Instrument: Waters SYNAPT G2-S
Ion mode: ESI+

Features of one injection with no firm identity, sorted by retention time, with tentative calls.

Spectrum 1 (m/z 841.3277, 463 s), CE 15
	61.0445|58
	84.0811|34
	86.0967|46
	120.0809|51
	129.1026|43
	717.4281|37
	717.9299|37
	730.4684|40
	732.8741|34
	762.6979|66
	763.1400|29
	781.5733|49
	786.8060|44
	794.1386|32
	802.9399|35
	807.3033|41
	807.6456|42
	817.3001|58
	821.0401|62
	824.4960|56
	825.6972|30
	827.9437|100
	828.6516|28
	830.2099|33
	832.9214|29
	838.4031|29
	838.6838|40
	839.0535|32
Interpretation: Formula: undetermined. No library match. The spectrum may be mixed.

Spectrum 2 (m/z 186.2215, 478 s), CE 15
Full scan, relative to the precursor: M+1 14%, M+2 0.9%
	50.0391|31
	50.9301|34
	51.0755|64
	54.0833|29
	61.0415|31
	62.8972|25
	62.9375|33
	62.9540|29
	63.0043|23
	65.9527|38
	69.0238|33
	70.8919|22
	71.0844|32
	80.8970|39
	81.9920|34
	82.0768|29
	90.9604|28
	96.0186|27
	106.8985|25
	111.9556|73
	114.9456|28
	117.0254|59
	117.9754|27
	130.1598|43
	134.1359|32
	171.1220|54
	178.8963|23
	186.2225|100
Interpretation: The ion is C12H28N+. This scan alone may not settle the call. Some main peaks are unassigned, so the spectrum may be mixed.

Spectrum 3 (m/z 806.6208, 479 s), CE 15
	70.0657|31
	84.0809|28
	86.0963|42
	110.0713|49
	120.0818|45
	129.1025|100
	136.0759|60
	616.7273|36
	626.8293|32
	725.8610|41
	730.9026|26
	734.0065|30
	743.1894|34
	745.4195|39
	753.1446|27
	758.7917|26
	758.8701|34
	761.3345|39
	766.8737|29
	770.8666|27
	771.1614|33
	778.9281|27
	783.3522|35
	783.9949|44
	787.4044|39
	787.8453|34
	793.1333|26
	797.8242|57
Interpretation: Formula: undetermined. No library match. The spectrum may be mixed.

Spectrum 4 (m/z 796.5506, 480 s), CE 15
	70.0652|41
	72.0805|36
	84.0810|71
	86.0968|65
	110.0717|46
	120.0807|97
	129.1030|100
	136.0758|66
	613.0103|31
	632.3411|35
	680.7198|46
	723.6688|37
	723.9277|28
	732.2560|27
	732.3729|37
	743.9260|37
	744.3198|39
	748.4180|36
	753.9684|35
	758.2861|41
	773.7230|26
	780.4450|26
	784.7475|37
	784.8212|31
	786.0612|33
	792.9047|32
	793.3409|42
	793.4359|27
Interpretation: Formula: undetermined. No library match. The spectrum may be mixed.

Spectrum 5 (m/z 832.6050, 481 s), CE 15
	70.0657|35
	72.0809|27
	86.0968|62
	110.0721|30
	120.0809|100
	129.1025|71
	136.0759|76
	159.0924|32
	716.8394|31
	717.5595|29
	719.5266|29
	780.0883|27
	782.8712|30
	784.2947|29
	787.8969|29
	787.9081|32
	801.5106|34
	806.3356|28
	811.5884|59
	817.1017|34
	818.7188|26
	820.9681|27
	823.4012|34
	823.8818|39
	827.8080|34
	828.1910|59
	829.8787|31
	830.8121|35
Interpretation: Formula: undetermined. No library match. The spectrum may be mixed.

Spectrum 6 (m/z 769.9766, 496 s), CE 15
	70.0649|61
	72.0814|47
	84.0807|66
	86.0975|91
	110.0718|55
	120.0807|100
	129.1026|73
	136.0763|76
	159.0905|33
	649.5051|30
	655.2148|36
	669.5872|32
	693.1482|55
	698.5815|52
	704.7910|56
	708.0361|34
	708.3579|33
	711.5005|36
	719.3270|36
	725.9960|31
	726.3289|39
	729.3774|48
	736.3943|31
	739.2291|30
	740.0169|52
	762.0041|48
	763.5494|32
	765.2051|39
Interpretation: Formula: undetermined. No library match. The spectrum may be mixed.

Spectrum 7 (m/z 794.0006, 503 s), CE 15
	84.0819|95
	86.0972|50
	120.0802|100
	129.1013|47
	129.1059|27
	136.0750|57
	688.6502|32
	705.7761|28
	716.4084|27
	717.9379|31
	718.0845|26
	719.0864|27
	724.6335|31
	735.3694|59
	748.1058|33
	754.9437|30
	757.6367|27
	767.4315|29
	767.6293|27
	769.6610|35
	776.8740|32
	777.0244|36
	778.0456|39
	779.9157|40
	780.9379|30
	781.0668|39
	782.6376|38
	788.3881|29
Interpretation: Formula: undetermined. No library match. The spectrum may be mixed.

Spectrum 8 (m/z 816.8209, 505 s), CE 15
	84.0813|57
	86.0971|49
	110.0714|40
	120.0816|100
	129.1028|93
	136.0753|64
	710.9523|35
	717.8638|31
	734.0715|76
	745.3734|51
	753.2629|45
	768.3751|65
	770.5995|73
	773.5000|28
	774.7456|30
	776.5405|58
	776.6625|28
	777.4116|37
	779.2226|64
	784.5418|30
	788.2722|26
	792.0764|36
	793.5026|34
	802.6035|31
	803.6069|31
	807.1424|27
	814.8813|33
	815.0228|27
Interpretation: Formula: undetermined. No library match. The spectrum may be mixed.

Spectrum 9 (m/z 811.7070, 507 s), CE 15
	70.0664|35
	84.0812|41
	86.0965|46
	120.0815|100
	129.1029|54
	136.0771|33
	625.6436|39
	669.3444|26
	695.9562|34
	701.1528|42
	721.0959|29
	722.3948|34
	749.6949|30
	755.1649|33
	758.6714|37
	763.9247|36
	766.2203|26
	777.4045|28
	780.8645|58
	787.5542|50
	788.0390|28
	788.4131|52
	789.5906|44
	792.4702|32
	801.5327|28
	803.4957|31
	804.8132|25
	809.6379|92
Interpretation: Formula: undetermined. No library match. The spectrum may be mixed.

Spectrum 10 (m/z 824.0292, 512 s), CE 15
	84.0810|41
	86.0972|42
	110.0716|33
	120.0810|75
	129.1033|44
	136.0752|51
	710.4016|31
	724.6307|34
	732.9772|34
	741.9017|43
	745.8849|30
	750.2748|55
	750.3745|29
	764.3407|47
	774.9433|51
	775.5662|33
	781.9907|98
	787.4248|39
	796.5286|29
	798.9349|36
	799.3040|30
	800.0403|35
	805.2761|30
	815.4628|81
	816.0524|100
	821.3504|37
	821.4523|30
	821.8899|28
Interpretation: Formula: undetermined. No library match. The spectrum may be mixed.

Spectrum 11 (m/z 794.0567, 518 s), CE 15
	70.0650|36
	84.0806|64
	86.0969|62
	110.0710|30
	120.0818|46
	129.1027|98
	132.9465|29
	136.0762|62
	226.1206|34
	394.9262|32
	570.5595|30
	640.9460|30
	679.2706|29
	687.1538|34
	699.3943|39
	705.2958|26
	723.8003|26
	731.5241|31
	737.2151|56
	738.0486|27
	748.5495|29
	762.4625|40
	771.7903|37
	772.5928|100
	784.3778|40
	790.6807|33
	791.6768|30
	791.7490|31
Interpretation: Formula: undetermined. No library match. The spectrum may be mixed.

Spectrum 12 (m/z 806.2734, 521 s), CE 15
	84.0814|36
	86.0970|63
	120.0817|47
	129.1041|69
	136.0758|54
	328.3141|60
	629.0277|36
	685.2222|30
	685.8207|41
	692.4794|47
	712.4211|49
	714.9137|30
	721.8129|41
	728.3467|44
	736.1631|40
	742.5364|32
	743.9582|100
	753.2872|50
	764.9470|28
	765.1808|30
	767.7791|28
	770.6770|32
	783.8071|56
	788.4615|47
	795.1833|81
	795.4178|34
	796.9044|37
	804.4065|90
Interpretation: Formula: undetermined. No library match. The spectrum may be mixed.

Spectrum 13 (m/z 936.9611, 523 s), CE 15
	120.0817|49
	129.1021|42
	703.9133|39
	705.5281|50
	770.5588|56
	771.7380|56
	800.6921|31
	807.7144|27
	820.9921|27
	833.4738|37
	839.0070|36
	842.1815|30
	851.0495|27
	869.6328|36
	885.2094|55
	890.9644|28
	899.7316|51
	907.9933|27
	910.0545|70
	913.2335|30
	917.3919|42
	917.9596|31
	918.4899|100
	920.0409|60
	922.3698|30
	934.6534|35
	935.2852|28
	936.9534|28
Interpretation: Formula: undetermined. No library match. The spectrum may be mixed.

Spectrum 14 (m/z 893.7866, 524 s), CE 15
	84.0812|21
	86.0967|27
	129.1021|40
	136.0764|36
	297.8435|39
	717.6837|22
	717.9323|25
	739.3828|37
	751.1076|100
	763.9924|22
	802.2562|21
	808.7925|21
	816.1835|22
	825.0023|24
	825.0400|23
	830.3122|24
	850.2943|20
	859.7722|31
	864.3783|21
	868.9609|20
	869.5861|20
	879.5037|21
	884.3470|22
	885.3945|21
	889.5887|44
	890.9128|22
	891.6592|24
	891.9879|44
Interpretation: Formula: undetermined. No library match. The spectrum may be mixed.

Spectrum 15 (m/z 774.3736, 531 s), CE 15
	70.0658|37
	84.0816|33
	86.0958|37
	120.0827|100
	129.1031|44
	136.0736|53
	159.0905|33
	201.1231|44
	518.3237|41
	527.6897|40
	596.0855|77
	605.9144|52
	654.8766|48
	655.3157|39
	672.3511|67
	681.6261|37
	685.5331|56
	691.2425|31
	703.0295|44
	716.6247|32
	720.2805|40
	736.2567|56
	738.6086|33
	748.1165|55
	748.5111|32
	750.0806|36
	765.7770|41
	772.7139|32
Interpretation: Formula: undetermined. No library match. The spectrum may be mixed.
